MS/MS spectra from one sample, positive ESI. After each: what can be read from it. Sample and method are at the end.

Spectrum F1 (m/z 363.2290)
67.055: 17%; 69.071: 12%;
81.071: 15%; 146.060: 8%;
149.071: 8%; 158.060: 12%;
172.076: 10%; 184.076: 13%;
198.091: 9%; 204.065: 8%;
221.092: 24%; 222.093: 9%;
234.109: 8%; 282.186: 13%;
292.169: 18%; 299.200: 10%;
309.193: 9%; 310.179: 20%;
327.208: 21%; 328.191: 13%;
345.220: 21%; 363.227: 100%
Reads as metal adduct ion. Estimated probability 0.68. Observed at 207 s.

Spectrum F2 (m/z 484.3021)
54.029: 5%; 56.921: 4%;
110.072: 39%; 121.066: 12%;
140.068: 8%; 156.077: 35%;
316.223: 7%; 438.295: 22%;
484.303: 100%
Likely formula C24H41N3O7 ([M+H]+, ion C24H42N3O7+). Class: Carboxylic acids and derivatives. Estimated probability 0.80. Observed at 207 s.
Structure candidates for C24H41N3O7 [M+H]+, most likely first: CC(CCCCCCCCCC(=O)NC(Cc1cnc[nH]1)C(=O)O)OC1OC(C)C(O)CC1O (in silico), p=0.11 | not listed, p=0.89
Peak formulas, by exact mass: 110.072: C5H8N3+ | 121.066: C8H9O+ | 156.077: C6H10N3O2+ | 316.223: C15H30N3O4+ | 484.303: precursor

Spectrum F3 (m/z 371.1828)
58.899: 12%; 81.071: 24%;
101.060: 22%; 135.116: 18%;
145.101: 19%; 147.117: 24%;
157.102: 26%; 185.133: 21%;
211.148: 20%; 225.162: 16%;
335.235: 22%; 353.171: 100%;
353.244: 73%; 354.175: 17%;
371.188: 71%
Best ion formula, uncertain: C20H28NaO5+. Observed at 209 s.

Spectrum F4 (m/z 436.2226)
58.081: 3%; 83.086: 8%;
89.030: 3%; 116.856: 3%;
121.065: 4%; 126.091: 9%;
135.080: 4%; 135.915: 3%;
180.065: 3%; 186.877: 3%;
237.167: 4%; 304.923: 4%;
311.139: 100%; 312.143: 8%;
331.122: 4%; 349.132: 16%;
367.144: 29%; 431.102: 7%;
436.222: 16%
Best ion formula, uncertain: C25H30N3O4+. Another ion of the same compound would help confirm this. Estimated probability 0.56. Observed at 212 s.
Peak formulas, by exact mass: 83.086: C6H11+ | 126.091: C7H12NO+ | 311.139: C18H19N2O3+ | 349.132: C21H19NO4+• | 436.222: precursor

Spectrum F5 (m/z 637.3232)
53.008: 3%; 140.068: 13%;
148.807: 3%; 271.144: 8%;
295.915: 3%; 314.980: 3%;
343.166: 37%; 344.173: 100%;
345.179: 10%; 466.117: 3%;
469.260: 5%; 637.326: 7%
Likely formula C17H22N2O4 ([2M+H]+, ion C34H45N4O8+). Another ion of the same compound would help confirm this. Estimated probability 0.86. Observed at 213 s.
Peak formulas, by exact mass: 271.144: C16H19N2O2+ | 343.166: C19H23N2O4+ | 344.173: C19H24N2O4+• | 637.326: precursor

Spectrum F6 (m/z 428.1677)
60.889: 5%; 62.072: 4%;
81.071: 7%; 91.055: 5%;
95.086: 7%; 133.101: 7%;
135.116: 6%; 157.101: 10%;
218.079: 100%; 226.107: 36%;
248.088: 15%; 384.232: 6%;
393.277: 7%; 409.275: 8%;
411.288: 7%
Best ion formula, uncertain: C21H27NNaO7+. Another ion of the same compound would help confirm this. Estimated probability 0.82. Observed at 218 s.
Peak formulas, by exact mass: 81.071: C6H9+ | 91.055: C7H7+ | 95.086: C7H11+ | 133.101: C10H13+ | 135.116: C10H15+ | 157.101: C12H13+ | 218.079: C10H13NNaO3+ | 226.107: C11H16NO4+

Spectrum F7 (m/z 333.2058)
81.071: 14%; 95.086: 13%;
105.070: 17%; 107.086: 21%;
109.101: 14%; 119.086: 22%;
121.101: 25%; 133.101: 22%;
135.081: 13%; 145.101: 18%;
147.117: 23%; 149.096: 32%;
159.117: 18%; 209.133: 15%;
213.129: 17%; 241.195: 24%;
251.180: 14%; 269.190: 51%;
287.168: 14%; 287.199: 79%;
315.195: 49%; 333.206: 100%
Ion formula C20H29O4+; adduct and structure open. Estimated probability 1.00. Observed at 223 s.
Peak formulas, by exact mass: 81.071: C6H9+ | 95.086: C7H11+ | 105.070: C8H9+ | 107.086: C8H11+ | 109.101: C8H13+ | 119.086: C9H11+ | 121.101: C9H13+ | 133.101: C10H13+ | 135.081: C9H11O+ | 145.101: C11H13+ | 147.117: C11H15+ | 149.096: C10H13O+ | 159.117: C12H15+ | 213.129: C15H17O+ | 241.195: C18H25+ | 251.180: C19H23+ | 269.190: C19H25O+ | 315.195: C20H27O3+ | 333.206: precursor

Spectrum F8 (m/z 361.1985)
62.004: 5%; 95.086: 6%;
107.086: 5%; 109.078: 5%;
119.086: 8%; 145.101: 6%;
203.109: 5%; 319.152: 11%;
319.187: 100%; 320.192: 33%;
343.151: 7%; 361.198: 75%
Best ion formula, uncertain: C19H30NaO5+. A better scan would help confirm this. Estimated probability 0.80. Observed at 227 s.
Peak formulas, by exact mass: 95.086: C7H11+ | 107.086: C8H11+ | 119.086: C9H11+ | 145.101: C11H13+ | 319.152: C16H24NaO5+ | 319.187: C17H28NaO4+ | 361.198: precursor

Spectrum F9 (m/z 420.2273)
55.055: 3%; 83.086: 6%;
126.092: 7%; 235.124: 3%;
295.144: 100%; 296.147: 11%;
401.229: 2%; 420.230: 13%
Likely formula C25H29N3O3 ([M+H]+, ion C25H30N3O3+). Estimated probability 0.70. Observed at 228 s.
Peak formulas, by exact mass: 83.086: C6H11+ | 126.092: C7H12NO+ | 295.144: C18H19N2O2+ | 420.230: precursor

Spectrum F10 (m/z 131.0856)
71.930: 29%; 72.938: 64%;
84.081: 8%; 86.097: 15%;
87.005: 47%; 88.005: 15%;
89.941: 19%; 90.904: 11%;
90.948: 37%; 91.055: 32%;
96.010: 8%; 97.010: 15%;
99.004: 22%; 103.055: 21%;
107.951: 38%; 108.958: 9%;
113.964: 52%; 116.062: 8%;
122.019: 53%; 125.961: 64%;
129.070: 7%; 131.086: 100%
Neutral losses: C2H4 to 103.055. Small ions: 129.070 C10H9+, 103.055 C8H7+, 91.055 C7H7+. Often a marker: 91.055 (benzyl or tropylium); isomers are possible. No confident formula. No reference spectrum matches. Observed at 230 s.

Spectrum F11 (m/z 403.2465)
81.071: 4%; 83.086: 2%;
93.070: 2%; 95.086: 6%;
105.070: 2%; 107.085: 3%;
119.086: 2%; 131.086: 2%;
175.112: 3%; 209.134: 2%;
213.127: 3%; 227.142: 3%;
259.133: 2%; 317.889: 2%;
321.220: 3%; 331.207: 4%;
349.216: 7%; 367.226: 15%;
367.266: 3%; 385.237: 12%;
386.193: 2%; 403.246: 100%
Likely formula C24H34O5 ([M+H]+, ion C24H35O5+). Class: Steroids and steroid derivatives. A better scan would help confirm this. Estimated probability 0.77. Observed at 237 s.
Structure candidates for C24H34O5 [M+H]+, most likely first: Dehydrocholic acid, CC(CCC(=O)O)C1CCC2C3C(=O)CC4CC(=O)CCC4(C)C3CC(=O)C12C, p=0.30 | CC(CCC(=O)O)C1CCC2C3CC(=O)C4CC(=O)CCC4(C)C3CC(=O)C12C, p=0.05 | 3,12,15-Trioxo-5beta-cholan-24-oic Acid, CC(CCC(=O)O)C1CC(=O)C2C3CCC4CC(=O)CCC4(C)C3CC(=O)C12C, p=0.04 | not listed, p=0.61
Peak formulas, by exact mass: 81.071: C6H9+ | 83.086: C6H11+ | 93.070: C7H9+ | 95.086: C7H11+ | 105.070: C8H9+ | 107.085: C8H11+ | 119.086: C9H11+ | 131.086: C10H11+ | 175.112: C12H15O+ | 209.134: C16H17+ | 213.127: C15H17O+ | 259.133: C16H19O3+ | 331.207: C24H27O+ | 349.216: C24H29O2+ | 403.246: precursor

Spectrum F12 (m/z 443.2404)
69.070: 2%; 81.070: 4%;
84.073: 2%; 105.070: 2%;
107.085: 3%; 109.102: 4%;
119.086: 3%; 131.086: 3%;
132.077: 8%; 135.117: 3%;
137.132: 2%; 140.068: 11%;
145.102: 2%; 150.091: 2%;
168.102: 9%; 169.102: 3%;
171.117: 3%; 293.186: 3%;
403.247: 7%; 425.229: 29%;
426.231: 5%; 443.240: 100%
Likely formula C24H36O6 ([M+Na]+, ion C24H36NaO6+). Observed at 237 s.

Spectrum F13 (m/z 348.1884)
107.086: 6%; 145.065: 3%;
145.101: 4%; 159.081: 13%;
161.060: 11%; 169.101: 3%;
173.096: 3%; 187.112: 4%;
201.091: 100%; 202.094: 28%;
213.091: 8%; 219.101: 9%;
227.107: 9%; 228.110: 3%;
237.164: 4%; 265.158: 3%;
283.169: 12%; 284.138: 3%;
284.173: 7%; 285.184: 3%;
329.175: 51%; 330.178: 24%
Probably not a sample metabolite as such: calcium adduct ion, CaC15H34NO3S+. Estimated probability 0.53. Observed at 238 s.

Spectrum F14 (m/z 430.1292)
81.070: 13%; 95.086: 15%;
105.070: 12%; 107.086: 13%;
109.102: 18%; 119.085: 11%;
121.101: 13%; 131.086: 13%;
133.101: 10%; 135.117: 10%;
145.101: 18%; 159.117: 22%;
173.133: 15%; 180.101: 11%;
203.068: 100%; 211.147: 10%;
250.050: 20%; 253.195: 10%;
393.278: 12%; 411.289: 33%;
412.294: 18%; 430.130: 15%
Small ions: 173.133 C13H17+, 159.117 C12H15+, 145.101 C11H13+, 135.117 C10H15+, 133.101 C10H13+, 131.086 C10H11+, 121.101 C9H13+, 119.085 C9H11+, 109.102 C8H13+, 107.086 C8H11+, 105.070 C8H9+, 95.086 C7H11+, 81.070 C6H9+. No confident formula. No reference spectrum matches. Observed at 239 s.

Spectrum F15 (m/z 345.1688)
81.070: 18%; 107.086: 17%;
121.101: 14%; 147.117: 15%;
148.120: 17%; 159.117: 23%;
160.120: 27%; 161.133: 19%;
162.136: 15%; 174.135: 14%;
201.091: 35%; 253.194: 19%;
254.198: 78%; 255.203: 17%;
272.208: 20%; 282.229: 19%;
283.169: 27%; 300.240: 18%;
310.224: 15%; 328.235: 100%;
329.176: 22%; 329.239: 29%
Ion formula C20H25O5+; adduct and structure open. A better scan would help confirm this. Much of the strong signal is not assigned to this ion. Observed at 241 s.

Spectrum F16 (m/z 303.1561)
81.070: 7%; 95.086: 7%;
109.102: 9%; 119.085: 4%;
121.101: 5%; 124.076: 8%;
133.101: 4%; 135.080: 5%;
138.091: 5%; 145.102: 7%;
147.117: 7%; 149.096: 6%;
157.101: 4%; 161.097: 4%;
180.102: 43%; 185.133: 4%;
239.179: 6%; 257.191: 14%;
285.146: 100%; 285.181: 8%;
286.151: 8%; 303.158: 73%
Best ion formula, uncertain: C16H24NaO4+. Estimated probability 0.50. Observed at 242 s.
Peak formulas, by exact mass: 81.070: C6H9+ | 95.086: C7H11+ | 109.102: C8H13+ | 119.085: C9H11+ | 121.101: C9H13+ | 133.101: C10H13+ | 135.080: C9H11O+ | 145.102: C11H13+ | 147.117: C11H15+ | 149.096: C10H13O+ | 157.101: C12H13+ | 161.097: C11H13O+ | 185.133: C14H17+ | 285.146: C16H22NaO3+ | 303.158: precursor

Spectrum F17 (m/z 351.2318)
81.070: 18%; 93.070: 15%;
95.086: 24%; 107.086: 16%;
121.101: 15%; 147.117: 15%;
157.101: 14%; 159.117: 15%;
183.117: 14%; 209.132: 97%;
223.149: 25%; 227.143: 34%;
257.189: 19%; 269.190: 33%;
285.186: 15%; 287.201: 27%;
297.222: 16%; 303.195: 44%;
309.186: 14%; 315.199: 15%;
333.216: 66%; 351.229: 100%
Neutral losses: C3H6 to 309.186. Small ions: 159.117 C12H15+, 157.101 C12H13+, 147.117 C11H15+, 121.101 C9H13+, 107.086 C8H11+, 95.086 C7H11+, 93.070 C7H9+, 81.070 C6H9+. No confident formula. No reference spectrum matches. Observed at 242 s.

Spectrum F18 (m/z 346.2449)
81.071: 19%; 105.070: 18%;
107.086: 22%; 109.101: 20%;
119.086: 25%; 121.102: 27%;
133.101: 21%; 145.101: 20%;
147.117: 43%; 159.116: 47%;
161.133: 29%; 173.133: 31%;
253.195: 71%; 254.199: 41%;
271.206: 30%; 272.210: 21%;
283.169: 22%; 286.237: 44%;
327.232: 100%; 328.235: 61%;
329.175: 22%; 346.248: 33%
Neutral losses: H2O to 328.235. Small ions: 161.133 C12H17+, 147.117 C11H15+, 145.101 C11H13+, 133.101 C10H13+, 121.102 C9H13+, 119.086 C9H11+, 109.101 C8H13+, 107.086 C8H11+, 105.070 C8H9+. No confident formula. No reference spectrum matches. Observed at 244 s.

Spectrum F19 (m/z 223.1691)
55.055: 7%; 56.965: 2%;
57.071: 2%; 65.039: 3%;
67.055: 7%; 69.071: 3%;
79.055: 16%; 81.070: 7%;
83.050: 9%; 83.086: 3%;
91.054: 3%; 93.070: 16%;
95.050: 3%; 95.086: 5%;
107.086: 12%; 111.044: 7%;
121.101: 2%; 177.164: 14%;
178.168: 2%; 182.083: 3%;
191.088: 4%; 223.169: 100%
Likely formula C14H22O2 ([M+H]+, ion C14H23O2+). Estimated probability 0.71. Observed at 244 s.
Peak formulas, by exact mass: 55.055: C4H7+ | 57.071: C4H9+ | 65.039: C5H5+ | 67.055: C5H7+ | 69.071: C5H9+ | 79.055: C6H7+ | 81.070: C6H9+ | 83.050: C5H7O+ | 83.086: C6H11+ | 91.054: C7H7+ | 93.070: C7H9+ | 95.050: C6H7O+ | 95.086: C7H11+ | 107.086: C8H11+ | 111.044: C6H7O2+ | 121.101: C9H13+ | 177.164: C13H21+ | 223.169: precursor

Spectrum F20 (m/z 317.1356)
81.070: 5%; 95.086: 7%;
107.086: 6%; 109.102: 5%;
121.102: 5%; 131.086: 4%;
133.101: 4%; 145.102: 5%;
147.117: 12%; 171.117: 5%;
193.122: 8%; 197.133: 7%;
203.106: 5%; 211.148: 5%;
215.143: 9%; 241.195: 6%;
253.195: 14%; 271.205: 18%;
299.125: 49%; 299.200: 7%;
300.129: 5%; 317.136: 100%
Likely formula C16H22O5 ([M+Na]+, ion C16H22NaO5+). Estimated probability 0.74. Observed at 248 s.
Peak formulas, by exact mass: 81.070: C6H9+ | 95.086: C7H11+ | 107.086: C8H11+ | 109.102: C8H13+ | 121.102: C9H13+ | 131.086: C10H11+ | 133.101: C10H13+ | 145.102: C11H13+ | 147.117: C11H15+ | 171.117: C13H15+ | 193.122: C12H17O2+ | 197.133: C15H17+ | 203.106: C13H15O2+ | 215.143: C15H19O+ | 299.125: C16H20NaO4+ | 317.136: precursor

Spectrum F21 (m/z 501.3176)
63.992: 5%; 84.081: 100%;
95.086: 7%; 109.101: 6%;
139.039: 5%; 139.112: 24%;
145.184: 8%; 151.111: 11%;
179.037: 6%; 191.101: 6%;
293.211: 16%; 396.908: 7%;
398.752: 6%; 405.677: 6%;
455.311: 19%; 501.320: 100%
Formula candidates: C25H45N2O8+ (64% of fragment height). If right, neutral C25H44N2O8, [M+H]+. Under C25H45N2O8+: fragments: 455.311 C24H43N2O6+, 293.211 C18H29O3+, 151.111 C10H15O+, 139.112 C9H15O+, 139.039 C7H7O3+, 109.101 C8H13+, 95.086 C7H11+, 84.081 C5H10N+. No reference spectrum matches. Observed at 250 s.

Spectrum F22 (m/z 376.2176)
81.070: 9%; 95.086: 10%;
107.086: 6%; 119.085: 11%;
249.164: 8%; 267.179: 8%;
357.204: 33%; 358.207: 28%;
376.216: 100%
Likely formula C20H32O5 ([M+Na]+, ion C20H32NaO5+). The selected precursor is its M+1 isotope peak. Estimated probability 0.76. Observed at 252 s.

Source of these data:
Organism: Rattus norvegicus
Mass spectrometer: Q Exactive
Time: time point 2
Material: feces
Method: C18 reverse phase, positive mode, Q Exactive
Strain: Sprague Dawley
Extract: methanol-water methanol-water (1:1)
Latitude and longitude as deposited: 42.06 N, 87.67 W
Treatment: control diet
Dataset: ONR Primary - Stool and Plasma
